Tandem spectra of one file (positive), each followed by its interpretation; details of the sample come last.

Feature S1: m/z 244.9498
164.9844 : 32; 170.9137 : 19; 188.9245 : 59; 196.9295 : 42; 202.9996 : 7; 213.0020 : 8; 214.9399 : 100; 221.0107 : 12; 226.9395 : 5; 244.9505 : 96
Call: Likely inorganic or metal-containing ion. Confidence 0.80. RT = 0.7 min

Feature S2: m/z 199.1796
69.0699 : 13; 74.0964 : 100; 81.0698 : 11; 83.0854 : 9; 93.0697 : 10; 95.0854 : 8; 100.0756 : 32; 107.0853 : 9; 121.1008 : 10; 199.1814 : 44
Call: Main product ions: 100.0756 C5H10NO+, 81.0698 C6H9+, 74.0964 C4H12N+, 69.0699 C5H9+. Ion formula probably C11H23N2O+. Confidence 0.59. RT = 0.8 min

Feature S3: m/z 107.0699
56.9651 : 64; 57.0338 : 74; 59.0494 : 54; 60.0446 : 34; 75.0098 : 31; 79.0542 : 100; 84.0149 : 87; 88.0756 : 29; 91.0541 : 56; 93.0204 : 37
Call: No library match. Formula: undetermined. Low-mass fragments fit 60.0446 C2H6NO+, 59.0494 C3H7O+. RT = 0.8 min

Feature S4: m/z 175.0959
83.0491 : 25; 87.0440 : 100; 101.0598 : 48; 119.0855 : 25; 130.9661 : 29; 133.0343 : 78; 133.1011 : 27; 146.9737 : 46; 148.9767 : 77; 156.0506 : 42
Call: Main product ions: 101.0598 C5H9O2+, 87.0440 C4H7O2+, 83.0491 C5H7O+. Likely formula C8H14O4 ([M+H]+, ion C8H15O4+). RT = 0.8 min

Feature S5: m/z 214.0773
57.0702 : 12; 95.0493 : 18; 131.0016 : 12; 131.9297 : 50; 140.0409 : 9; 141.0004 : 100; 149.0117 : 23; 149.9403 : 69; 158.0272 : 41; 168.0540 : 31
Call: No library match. Formula: undetermined. RT = 1.4 min

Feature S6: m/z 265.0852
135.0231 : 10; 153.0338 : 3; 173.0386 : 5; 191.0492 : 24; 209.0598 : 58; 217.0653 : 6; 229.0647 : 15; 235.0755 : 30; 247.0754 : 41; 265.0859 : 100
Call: Likely calcium adduct ion: CaC12H16N3Na+. This scan alone may not settle the call. Confidence 0.73. RT = 1.4 min

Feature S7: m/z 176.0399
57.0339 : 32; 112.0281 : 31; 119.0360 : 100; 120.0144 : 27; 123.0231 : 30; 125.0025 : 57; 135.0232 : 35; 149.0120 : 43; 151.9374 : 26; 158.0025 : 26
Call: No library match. Formula: undetermined. Low-mass fragments fit 57.0339 C3H5O+. RT = 1.5 min

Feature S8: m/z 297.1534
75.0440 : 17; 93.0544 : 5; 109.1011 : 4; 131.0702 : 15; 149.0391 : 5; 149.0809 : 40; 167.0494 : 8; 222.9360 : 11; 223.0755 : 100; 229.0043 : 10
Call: Peaks explained: 149.0809 C6H13O4+, 75.0440 C3H7O2+. Ion formula probably C12H25O8+. Some main peaks are unassigned, so the spectrum may be mixed. RT = 1.6 min

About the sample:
Study organism: Mammalia
Instrument: Q Exactive
Preparation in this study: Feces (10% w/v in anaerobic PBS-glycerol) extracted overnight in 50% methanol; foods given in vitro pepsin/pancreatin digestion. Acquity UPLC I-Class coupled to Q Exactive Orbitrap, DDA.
Method: LC-MS/MS, Q Exactive, DDA
Data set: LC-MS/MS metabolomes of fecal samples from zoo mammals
Keywords: Feces
Accession: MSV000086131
